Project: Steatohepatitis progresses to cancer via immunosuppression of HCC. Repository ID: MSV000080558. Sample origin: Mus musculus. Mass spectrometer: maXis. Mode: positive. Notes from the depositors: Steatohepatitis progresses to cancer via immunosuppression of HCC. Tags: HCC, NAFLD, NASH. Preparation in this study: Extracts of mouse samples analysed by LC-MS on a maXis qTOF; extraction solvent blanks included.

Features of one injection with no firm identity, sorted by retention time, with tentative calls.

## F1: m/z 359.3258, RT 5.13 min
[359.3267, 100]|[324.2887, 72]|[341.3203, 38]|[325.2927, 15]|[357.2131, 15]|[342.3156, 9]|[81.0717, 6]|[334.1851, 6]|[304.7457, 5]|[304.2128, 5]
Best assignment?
Best ion formula, uncertain: C20H43N2O3+.

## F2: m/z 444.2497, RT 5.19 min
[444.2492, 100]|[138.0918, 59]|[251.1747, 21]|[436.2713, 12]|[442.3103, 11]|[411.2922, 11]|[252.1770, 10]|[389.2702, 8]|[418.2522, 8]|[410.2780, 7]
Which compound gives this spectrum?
Low-mass fragments fit 138.0918 C8H12NO+.

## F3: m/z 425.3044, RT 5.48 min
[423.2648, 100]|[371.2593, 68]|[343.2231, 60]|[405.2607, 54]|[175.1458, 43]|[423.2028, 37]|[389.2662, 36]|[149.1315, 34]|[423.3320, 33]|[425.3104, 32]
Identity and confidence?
Low-mass fragments fit 149.1315 C11H17+.
